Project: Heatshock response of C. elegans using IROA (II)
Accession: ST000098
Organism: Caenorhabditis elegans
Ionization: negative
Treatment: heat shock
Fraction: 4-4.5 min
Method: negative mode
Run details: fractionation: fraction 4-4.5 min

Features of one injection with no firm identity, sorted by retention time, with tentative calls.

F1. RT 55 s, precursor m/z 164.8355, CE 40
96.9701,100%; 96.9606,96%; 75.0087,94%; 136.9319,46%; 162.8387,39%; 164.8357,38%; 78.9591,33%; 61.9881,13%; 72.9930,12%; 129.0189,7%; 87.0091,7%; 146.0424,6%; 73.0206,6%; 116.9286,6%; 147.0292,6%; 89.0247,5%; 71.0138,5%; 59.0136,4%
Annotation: Reads as inorganic or metal-containing ion. (p = 0.80) The spectrum may be mixed.

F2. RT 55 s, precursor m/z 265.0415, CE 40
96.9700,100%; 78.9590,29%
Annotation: Likely formula C7H12N3O6P ([M-H]-, ion C7H11N3O6P-). What was isolated is the M+1 isotope of that ion. (p = 0.76)

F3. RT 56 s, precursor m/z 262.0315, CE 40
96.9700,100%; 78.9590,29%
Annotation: Reads as inorganic or metal-containing ion. (p = 0.80)

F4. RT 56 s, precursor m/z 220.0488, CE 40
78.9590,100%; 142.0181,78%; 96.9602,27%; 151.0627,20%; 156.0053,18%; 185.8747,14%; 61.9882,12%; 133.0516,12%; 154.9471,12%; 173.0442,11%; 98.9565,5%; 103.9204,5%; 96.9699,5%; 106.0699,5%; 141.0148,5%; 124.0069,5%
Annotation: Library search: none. No formula scored well.

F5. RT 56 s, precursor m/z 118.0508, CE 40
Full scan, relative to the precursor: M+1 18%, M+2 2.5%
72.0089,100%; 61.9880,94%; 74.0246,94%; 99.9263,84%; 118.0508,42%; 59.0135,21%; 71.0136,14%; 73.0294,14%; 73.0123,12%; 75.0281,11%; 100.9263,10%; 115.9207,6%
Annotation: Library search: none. No formula scored well. Mass differences fit CH3NO to 73.0294, C2H6O to 72.0089, C4H8 to 61.9880.

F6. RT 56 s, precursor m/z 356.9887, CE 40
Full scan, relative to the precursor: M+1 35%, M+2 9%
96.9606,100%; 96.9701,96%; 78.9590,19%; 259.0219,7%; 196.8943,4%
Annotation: Reads as inorganic or metal-containing ion. (p = 0.80)

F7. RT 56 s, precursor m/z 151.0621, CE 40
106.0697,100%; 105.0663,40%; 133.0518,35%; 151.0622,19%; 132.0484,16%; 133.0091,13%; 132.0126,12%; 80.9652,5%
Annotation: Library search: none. No formula scored well. Mass differences fit H2O to 133.0518.

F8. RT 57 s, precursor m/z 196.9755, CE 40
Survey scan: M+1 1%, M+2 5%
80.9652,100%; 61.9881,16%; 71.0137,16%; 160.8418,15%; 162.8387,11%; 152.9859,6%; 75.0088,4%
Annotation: Reads as inorganic or metal-containing ion. (p = 0.80)

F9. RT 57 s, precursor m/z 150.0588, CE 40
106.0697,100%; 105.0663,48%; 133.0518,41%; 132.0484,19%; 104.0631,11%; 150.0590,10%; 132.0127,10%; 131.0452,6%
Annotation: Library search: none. No formula scored well. Mass differences fit H2O to 132.0484, CO2 to 106.0697.

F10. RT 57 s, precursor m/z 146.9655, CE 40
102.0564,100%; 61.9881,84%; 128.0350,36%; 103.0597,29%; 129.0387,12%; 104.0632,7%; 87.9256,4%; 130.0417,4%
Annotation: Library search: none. No formula scored well. The spectrum may be mixed.

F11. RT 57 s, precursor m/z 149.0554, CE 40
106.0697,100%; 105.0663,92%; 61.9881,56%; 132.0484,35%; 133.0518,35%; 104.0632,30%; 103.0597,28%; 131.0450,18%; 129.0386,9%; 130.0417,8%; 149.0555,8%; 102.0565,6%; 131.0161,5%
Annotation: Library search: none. No formula scored well. Mass differences fit H2O to 131.0450, CO2 to 105.0663.

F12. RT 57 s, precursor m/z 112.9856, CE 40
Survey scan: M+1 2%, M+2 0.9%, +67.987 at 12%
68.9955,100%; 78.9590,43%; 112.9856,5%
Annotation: Tentatively Trifluoroacetic acid, O=C(O)C(F)(F)F (C2HF3O2, [M-H]-). A better scan would help confirm this. (p = 0.67).
Structure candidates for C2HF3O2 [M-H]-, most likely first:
Trifluoroacetic acid, O=C(O)C(F)(F)F 0.67
none of these 0.33
Peak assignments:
112.9856 = precursor
68.9955 = CF3- loss of CO2

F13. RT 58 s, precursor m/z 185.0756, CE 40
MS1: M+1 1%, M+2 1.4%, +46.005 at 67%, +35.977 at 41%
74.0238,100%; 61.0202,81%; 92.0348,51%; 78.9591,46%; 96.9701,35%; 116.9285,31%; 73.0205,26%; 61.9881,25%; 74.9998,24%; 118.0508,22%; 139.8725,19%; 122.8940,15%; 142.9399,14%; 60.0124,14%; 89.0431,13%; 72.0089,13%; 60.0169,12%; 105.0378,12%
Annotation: The ion at 92.0348 would be the monomer if this is a proton-bound dimer. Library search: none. No formula scored well.

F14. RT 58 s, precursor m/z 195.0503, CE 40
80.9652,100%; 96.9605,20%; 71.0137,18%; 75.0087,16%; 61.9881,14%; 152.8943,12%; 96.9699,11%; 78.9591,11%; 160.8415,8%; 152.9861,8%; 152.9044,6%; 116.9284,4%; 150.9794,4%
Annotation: Ion formula probably C6H11O7-. Some main peaks are unassigned, so the spectrum may be mixed. The spectrum may be mixed.

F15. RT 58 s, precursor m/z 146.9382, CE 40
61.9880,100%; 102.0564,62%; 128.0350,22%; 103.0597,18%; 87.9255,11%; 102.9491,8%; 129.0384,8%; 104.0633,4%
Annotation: Reads as inorganic or metal-containing ion. A better scan would help confirm this. (p = 0.78) The spectrum may be mixed.
